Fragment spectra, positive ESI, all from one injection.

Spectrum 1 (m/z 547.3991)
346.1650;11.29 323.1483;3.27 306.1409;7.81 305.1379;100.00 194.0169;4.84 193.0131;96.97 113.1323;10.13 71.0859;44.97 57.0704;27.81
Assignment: C33H55O6+; most likely C33H54O6 as [M+H]+. No structure assigned. Class: Benzene and substituted derivatives. tR 612 s.
Assigned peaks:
  57.0704 C4H9+
  71.0859 C5H11+
  113.1323 C8H17+
  193.0131 C9H5O5+
  305.1379 C17H21O5+
Possible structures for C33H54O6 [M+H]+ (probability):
  Tris(2-ethylhexyl)trimellitate, CCCCC(CC)COC(=O)c1ccc(C(=O)OCC(CC)CCCC)c(C(=O)OCC(CC)CCCC)c1 0.30
  tris(6-methylheptyl) benzene-1,2,4-tricarboxylate, CC(C)CCCCCOC(=O)c1ccc(C(=O)OCCCCCC(C)C)c(C(=O)OCCCCCC(C)C)c1 0.12
  trioctyl benzene-1,2,4-tricarboxylate, CCCCCCCCOC(=O)c1ccc(C(=O)OCCCCCCCC)c(C(=O)OCCCCCCCC)c1 0.11
  tris(2-ethylhexyl) benzene-1,2,3-tricarboxylate, CCCCC(CC)COC(=O)c1cccc(C(=O)OCC(CC)CCCC)c1C(=O)OCC(CC)CCCC 0.04
  tris(6-methylheptyl) benzene-1,2,3-tricarboxylate, CC(C)CCCCCOC(=O)c1cccc(C(=O)OCCCCCC(C)C)c1C(=O)OCCCCCC(C)C 0.04
  other 0.39

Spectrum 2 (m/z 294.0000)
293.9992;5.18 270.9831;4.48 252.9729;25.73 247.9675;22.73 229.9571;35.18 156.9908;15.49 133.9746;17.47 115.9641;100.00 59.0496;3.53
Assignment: Reads as inorganic or metal-containing ion. tR 612 s.

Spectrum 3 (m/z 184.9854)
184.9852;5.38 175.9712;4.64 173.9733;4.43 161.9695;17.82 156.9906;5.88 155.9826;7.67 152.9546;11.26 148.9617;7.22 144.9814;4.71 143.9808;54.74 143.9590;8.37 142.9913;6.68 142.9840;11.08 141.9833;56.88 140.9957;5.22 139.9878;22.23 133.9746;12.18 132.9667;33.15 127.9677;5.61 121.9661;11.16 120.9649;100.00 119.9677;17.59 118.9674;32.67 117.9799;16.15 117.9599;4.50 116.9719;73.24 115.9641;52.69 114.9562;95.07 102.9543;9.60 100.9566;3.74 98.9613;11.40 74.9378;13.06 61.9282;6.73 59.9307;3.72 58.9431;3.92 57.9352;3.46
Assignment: Reads as inorganic or metal-containing ion. tR 614 s.

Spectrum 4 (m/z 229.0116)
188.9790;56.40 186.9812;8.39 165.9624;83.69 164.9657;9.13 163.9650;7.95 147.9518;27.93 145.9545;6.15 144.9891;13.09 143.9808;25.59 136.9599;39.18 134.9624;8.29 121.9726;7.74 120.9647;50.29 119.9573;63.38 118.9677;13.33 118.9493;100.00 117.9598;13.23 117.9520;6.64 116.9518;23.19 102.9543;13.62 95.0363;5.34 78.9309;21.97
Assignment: Reads as inorganic or metal-containing ion. tR 614 s.

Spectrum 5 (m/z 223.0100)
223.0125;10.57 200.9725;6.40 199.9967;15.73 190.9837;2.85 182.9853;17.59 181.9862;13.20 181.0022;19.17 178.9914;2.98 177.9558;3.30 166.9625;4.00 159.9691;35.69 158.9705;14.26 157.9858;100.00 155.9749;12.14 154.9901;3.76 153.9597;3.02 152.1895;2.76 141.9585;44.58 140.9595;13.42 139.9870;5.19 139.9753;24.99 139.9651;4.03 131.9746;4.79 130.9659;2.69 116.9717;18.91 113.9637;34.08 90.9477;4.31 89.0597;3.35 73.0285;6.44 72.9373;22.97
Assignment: Reads as inorganic or metal-containing ion. tR 614 s.

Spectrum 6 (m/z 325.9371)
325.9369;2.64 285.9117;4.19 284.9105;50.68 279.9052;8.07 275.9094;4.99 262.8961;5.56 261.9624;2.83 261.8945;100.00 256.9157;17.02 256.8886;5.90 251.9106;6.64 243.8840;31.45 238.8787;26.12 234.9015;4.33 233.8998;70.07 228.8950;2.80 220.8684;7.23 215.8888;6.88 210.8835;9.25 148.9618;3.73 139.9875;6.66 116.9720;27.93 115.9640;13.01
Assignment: Reads as inorganic or metal-containing ion. tR 614 s.

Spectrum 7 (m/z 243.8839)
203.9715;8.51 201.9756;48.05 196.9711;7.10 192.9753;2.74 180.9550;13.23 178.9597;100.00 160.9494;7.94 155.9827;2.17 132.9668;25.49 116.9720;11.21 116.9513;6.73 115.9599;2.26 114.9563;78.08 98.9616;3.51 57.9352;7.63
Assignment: Reads as inorganic or metal-containing ion. tR 615 s.

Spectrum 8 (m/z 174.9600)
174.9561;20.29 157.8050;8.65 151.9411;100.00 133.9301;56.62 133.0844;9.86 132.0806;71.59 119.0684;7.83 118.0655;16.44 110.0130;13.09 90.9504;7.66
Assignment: Reads as inorganic or metal-containing ion. This scan alone may not settle the call. tR 615 s.

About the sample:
Sample origin: Mus musculus
Acquired on: Q Exactive
Preparation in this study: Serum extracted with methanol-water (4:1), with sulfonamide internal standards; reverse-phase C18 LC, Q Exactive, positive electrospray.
Strain: C57BL/6N
Material: serum
Method: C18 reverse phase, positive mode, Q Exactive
Extract: methanol-water (4:1)
Treatment: sleep deprivation
Title: ONR Primary - plasma
